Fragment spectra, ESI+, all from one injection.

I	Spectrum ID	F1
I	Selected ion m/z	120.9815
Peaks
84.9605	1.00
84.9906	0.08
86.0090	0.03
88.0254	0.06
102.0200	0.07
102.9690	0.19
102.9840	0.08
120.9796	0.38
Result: Likely inorganic or metal-containing ion. Elutes at 5.4 min.

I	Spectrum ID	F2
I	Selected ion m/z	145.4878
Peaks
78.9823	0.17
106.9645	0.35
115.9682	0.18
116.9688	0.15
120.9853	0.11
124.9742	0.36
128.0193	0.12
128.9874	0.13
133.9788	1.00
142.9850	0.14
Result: Likely inorganic or metal-containing ion. Elutes at 5.6 min.

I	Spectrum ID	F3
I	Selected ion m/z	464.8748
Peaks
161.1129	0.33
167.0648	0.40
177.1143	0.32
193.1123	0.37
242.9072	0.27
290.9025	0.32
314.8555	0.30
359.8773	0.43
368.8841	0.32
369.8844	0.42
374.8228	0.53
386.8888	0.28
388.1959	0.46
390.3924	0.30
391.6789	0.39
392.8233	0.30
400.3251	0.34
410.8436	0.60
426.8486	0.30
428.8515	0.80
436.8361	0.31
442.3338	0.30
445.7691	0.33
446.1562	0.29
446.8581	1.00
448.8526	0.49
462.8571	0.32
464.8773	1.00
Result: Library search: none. No formula scored well. Neutral losses: 2 H2O to 428.8515, 3 H2O to 410.8436. Elutes at 5.0 min.

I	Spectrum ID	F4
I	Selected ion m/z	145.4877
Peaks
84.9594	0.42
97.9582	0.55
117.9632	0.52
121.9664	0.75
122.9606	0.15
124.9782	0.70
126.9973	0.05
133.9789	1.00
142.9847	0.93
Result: Likely inorganic or metal-containing ion. Elutes at 5.1 min.

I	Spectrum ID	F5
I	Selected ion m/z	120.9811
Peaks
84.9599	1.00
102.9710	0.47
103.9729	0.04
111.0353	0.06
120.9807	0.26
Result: Likely inorganic or metal-containing ion. A better scan would help confirm this. Elutes at 5.5 min.

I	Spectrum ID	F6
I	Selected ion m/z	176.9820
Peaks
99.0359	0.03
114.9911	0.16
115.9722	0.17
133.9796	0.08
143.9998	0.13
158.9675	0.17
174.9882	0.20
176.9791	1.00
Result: Likely inorganic or metal-containing ion. A better scan would help confirm this. Elutes at 4.9 min.

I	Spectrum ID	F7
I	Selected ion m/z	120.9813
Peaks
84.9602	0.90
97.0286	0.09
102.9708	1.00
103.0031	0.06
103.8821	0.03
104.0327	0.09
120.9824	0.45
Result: Likely inorganic or metal-containing ion. A better scan would help confirm this. Elutes at 4.9 min.

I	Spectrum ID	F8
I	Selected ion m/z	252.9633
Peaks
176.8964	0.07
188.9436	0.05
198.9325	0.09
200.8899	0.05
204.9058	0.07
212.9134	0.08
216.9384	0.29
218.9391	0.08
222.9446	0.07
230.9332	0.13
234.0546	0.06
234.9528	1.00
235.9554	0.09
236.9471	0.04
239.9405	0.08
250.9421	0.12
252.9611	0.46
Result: Likely inorganic or metal-containing ion. Elutes at 4.9 min.

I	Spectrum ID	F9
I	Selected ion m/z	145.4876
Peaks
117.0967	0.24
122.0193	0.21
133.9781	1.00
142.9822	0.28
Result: Likely inorganic or metal-containing ion. A better scan would help confirm this. Elutes at 5.7 min.

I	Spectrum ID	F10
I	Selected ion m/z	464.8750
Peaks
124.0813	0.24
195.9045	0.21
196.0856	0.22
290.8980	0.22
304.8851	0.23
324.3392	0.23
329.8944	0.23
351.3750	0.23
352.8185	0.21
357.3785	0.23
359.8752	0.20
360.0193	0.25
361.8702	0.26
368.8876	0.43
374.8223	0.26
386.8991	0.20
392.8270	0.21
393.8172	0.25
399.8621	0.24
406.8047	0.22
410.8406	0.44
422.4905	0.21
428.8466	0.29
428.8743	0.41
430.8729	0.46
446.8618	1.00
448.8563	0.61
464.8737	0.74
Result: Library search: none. No formula scored well. Neutral losses: H2O to 446.8618, 3 H2O to 410.8406. Elutes at 5.0 min.

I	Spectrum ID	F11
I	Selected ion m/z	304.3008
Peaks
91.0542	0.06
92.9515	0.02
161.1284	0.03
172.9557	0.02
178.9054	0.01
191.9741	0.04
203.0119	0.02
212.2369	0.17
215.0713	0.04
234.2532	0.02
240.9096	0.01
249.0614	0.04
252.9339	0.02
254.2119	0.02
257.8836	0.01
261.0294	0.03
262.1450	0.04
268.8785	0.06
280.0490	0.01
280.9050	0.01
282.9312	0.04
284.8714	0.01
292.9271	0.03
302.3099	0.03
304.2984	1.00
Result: Peaks explained: 212.2369 C14H30N+, 91.0542 C7H7+. Composition C21H38N+; not identified further. Elutes at 5.7 min.

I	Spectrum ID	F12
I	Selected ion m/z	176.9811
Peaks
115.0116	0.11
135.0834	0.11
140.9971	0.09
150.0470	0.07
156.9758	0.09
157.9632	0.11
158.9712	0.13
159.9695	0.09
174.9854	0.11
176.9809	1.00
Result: Likely inorganic or metal-containing ion. A better scan would help confirm this. Elutes at 5.0 min.

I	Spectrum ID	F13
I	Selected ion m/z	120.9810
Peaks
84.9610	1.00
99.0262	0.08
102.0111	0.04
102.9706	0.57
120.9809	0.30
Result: Reads as calcium adduct ion (CaCH5O4+). A better scan would help confirm this. Elutes at 5.6 min.

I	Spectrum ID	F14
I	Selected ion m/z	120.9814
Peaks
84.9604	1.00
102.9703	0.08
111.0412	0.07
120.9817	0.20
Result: Likely inorganic or metal-containing ion. A better scan would help confirm this. Elutes at 5.5 min.

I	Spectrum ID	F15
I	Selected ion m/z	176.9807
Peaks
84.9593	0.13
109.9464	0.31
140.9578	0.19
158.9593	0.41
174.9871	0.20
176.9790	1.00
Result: Likely inorganic or metal-containing ion. A better scan would help confirm this. Elutes at 5.1 min.

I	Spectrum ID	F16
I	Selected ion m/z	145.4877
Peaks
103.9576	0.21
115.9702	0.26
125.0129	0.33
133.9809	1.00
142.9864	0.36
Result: Likely inorganic or metal-containing ion. A better scan would help confirm this. Elutes at 5.8 min.

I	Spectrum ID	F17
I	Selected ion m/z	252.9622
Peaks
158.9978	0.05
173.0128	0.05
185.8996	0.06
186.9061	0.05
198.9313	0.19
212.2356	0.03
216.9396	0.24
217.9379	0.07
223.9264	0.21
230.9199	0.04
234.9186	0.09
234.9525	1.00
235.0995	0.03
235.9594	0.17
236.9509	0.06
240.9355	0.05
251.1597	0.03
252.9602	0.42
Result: Likely inorganic or metal-containing ion. Elutes at 4.9 min.

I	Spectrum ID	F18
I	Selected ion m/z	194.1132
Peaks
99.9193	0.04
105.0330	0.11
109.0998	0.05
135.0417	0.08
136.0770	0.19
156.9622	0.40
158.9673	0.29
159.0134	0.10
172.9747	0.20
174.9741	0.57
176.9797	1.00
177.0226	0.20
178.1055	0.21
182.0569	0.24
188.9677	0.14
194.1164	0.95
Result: Likely inorganic or metal-containing ion. Elutes at 5.7 min.

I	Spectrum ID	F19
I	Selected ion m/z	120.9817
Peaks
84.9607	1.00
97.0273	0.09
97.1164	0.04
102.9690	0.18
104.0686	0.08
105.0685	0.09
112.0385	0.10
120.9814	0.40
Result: Likely inorganic or metal-containing ion. A better scan would help confirm this. Elutes at 4.8 min.

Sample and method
Species: Homo sapiens
MS platform: maXis
Method: C18 reverse phase, ESI positive, maXis
Extract: ethanol-water 1:1
Material: facial skin swab
Clinical group: healthy
Project: Shiseido skin samples
